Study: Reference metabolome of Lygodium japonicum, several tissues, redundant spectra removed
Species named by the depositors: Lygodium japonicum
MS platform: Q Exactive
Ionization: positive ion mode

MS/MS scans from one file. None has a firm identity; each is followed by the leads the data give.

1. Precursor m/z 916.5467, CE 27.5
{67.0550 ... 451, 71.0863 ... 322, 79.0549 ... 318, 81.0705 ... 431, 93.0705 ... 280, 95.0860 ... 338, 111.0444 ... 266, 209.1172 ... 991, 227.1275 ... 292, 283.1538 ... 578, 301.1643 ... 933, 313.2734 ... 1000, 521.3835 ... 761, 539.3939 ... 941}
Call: Low-mass fragments fit 111.0444 C6H7O2+, 95.0860 C7H11+, 93.0705 C7H9+, 81.0705 C6H9+, 79.0549 C6H7+.

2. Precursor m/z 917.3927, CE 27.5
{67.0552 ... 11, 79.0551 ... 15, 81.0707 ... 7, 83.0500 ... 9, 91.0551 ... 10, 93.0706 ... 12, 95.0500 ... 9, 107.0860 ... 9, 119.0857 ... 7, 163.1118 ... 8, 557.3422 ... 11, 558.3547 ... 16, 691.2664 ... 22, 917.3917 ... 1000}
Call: Low-mass fragments fit 163.1118 C11H15O+, 119.0857 C9H11+, 107.0860 C8H11+, 95.0500 C6H7O+, 93.0706 C7H9+.

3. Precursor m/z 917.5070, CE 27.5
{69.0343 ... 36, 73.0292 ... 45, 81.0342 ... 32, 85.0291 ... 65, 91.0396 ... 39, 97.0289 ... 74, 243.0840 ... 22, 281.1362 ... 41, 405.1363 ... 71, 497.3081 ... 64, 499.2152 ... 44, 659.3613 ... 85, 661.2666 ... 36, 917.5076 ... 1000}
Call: Low-mass fragments fit 97.0289 C5H5O2+, 91.0396 C3H7O3+, 85.0291 C4H5O2+, 81.0342 C5H5O+, 73.0292 C3H5O2+.

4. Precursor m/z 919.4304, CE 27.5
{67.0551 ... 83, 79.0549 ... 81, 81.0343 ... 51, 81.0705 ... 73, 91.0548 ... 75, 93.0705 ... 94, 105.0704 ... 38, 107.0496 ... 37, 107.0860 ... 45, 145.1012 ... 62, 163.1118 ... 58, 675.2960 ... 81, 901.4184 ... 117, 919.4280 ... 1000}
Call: Low-mass fragments fit 163.1118 C11H15O+, 145.1012 C11H13+, 107.0860 C8H11+, 107.0496 C7H7O+, 105.0704 C8H9+, 93.0705 C7H9+, 91.0548 C7H7+, 81.0705 C6H9+, 81.0343 C5H5O+, 79.0549 C6H7+. Often a marker: 91.0548 (benzyl or tropylium); isomers are possible.

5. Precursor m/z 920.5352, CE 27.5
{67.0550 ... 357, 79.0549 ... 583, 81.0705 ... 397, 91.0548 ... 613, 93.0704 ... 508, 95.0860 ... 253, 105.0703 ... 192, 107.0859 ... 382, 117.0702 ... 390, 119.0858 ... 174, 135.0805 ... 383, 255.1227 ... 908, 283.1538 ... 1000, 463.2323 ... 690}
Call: Low-mass fragments fit 135.0805 C9H11O+, 119.0858 C9H11+, 117.0702 C9H9+, 107.0859 C8H11+, 105.0703 C8H9+, 95.0860 C7H11+, 93.0704 C7H9+, 91.0548 C7H7+, 81.0705 C6H9+, 79.0549 C6H7+. Often a marker: 91.0548 (benzyl or tropylium); isomers are possible.

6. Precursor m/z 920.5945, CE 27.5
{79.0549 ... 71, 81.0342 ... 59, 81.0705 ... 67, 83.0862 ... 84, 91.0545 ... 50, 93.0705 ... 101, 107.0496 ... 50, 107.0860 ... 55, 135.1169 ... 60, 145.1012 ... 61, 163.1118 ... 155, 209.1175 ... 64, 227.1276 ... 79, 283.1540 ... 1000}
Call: Low-mass fragments fit 163.1118 C11H15O+, 145.1012 C11H13+, 135.1169 C10H15+, 107.0860 C8H11+, 93.0705 C7H9+, 83.0862 C6H11+, 81.0705 C6H9+, 81.0342 C5H5O+, 79.0549 C6H7+.

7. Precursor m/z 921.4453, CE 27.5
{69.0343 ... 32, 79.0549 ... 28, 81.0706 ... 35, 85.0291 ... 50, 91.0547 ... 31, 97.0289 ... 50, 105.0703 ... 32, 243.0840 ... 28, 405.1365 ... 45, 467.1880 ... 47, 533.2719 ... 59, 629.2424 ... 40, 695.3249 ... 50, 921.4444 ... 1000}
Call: Low-mass fragments fit 105.0703 C8H9+, 97.0289 C5H5O2+, 91.0547 C7H7+, 85.0291 C4H5O2+, 81.0706 C6H9+, 79.0549 C6H7+. Often a marker: 91.0547 (benzyl or tropylium); isomers are possible.

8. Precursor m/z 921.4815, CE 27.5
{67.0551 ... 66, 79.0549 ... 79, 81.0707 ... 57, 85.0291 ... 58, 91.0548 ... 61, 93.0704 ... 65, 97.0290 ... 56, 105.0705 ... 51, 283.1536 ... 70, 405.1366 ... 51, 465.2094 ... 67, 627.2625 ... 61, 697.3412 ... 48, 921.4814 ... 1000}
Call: Low-mass fragments fit 105.0705 C8H9+, 97.0290 C5H5O2+, 93.0704 C7H9+, 91.0548 C7H7+, 85.0291 C4H5O2+, 79.0549 C6H7+. Often a marker: 91.0548 (benzyl or tropylium); isomers are possible.
